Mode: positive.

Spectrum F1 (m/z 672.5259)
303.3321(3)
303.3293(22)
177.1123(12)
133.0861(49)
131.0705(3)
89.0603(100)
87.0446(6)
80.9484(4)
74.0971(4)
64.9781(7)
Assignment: Likely CCCCCCCCCCCCCCOCCOCCOCCOCCOCCOCCOCCOCCOCCOCCO or a close isomer (C34H70O11, [M+NH4]+). Estimated probability 0.71. Retention 29.2 min.
Peak formulas, by exact mass: 89.0603 C4H9O2+; 87.0446 C4H7O2+
Structure candidates for C34H70O11 [M+NH4]+, most likely first: CCCCCCCCCCCCCCOCCOCCOCCOCCOCCOCCOCCOCCOCCOCCO 71%; other 29%

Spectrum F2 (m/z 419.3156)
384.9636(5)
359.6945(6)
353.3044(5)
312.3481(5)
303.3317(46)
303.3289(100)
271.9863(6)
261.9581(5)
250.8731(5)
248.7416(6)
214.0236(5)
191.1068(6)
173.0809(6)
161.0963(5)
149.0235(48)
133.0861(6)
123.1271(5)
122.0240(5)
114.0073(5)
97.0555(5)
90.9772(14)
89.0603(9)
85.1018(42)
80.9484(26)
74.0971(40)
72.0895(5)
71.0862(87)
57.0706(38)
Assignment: C26H43O4+; most likely C26H42O4 as [M+H]+. No structure assigned. Retention 29.4 min.

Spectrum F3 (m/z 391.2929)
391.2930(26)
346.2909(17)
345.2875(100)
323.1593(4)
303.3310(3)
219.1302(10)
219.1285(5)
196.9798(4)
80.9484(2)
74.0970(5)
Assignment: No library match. Formula: undetermined. Neutral losses: CH2O2 to 345.2875. Small ions: 74.0970 C4H12N+. Retention 30.2 min.

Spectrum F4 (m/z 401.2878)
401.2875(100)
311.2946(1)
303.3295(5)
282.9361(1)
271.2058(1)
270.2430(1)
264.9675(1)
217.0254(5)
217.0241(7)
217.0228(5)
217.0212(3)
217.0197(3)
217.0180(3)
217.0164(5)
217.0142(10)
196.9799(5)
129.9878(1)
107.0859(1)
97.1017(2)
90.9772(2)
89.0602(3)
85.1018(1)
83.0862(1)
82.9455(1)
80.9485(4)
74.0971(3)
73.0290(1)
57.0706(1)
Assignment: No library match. Formula: undetermined. Small ions: 107.0859 C8H11+, 97.1017 C7H13+, 89.0602 C4H9O2+, 85.1018 C6H13+, 83.0862 C6H11+, 74.0971 C4H12N+, 73.0290 C3H5O2+, 57.0706 C4H9+. Possible markers: 89.0602 (polyethylene glycol unit). Retention 31.5 min.

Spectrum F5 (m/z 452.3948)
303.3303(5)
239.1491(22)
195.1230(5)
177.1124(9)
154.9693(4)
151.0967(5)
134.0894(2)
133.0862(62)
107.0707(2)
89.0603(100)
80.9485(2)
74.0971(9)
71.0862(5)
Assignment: [M+NH4]+ of C24H50O6; a weak lead is CCCCCCCCCCCCCCOCCOCCOCCOCCOCCO or something close to it. Estimated probability 0.52. Retention 32.3 min.
Peak formulas, by exact mass: 239.1491 C10H23O6+; 195.1230 C8H19O5+; 151.0967 C6H15O4+; 71.0862 C5H11+
Structure candidates for C24H50O6 [M+NH4]+, most likely first: CCCCCCCCCCCCCCOCCOCCOCCOCCOCCO 43%; other 57%

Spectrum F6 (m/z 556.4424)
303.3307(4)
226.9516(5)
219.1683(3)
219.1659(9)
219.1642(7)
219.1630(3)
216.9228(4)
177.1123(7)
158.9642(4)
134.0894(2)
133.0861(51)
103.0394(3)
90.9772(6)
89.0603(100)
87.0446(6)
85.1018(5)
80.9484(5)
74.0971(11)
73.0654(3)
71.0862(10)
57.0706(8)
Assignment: [M+NH4]+ of C28H58O9; a weak lead is Octaethylene glycol monododecyl ether, CCCCCCCCCCCCOCCOCCOCCOCCOCCOCCOCCOCCO or something close to it. Estimated probability 0.52. Retention 32.3 min.
Peak formulas, by exact mass: 89.0603 C4H9O2+; 87.0446 C4H7O2+; 85.1018 C6H13+; 71.0862 C5H11+; 57.0706 C4H9+
Structure candidates for C28H58O9 [M+NH4]+, most likely first: Octaethylene glycol monododecyl ether, CCCCCCCCCCCCOCCOCCOCCOCCOCCOCCOCCOCCO 40%; other 60%

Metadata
Acquired on: Q Exactive HF
Sample metadata: run type: blank
Dataset: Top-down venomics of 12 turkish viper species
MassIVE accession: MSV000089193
